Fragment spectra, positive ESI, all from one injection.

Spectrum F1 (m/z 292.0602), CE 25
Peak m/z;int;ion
61.0399;0.13;
134.0603;0.09;C8H8NO+
152.0709;1.00;C8H10NO2+
232.0278;0.43;C8H10NO5S+ loss of CH4N2O
Ion formula probably C9H14N3O6S+. Confidence 0.85.

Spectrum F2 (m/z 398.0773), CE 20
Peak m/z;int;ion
167.0567;1.00;C6H7N4O2+
266.0323;0.09;
C14H16N5O7S+; most likely C14H15N5O7S as [M+H]+. No structure assigned. Confidence 0.76.

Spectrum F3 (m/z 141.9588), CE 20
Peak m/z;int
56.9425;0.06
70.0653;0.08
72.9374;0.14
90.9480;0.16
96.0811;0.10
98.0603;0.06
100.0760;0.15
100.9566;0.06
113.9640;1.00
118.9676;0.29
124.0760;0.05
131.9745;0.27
Likely inorganic or metal-containing ion. Confidence 0.80.

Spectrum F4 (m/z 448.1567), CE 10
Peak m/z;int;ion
148.0607;0.07;C5H10NO4+
172.0606;0.29;C7H10NO4+
259.0926;0.50;C10H15N2O6+
277.1032;1.00;C10H17N2O7+
301.1032;0.25;C12H17N2O7+
430.1457;0.06;C17H24N3O10+ loss of H2O
448.1545;0.18;C17H26N3O11+ precursor
C17H26N3O11+; most likely C17H25N3O11 as [M+H]+. No structure assigned. Confidence 0.74.
Candidates for C17H25N3O11 [M+H]+, with the chance of each: CC(=O)NC(CCC(=O)OC(=O)CCC(N)C(=O)O)C(=O)OC(=O)CCC(N)C(=O)O 13%; CC(=O)NC(CCC(=O)O)C(=O)NC(CCC(=O)O)C(=O)NC(CCC(=O)O)C(=O)O (in silico) 6%; COC(=O)CC(NC(C)=O)C(=O)NC(CCC(=O)O)C(=O)NC(CCC(=O)O)C(=O)O (in silico) 5%; CC(=O)NC(CCC(=O)NC(CCC(=O)NC(CCC(=O)O)C(=O)O)C(=O)O)C(=O)O (in silico) 4%; other 72%

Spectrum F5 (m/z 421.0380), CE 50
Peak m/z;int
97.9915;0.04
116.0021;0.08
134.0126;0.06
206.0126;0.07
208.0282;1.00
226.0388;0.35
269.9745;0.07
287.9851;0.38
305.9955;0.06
No annotation.

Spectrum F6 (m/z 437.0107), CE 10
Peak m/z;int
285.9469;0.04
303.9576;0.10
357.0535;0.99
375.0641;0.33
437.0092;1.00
Formula candidates: C8H15N4O13P2+ (91% of fragment height). Neutral losses: SO3 to 357.0535.

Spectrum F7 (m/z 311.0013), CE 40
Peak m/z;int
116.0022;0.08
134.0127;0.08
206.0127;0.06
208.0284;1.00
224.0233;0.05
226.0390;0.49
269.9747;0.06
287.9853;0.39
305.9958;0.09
Probably not a sample metabolite as such: calcium adduct ion, CaC10H11N2O5S+. Confidence 0.59.

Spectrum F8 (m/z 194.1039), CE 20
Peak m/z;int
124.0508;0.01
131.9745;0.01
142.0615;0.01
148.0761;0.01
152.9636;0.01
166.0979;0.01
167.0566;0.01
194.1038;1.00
Ion formula probably C8H12N5O+. The call may need more than this one scan.

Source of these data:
Organism listed for the study: Homo sapiens
Data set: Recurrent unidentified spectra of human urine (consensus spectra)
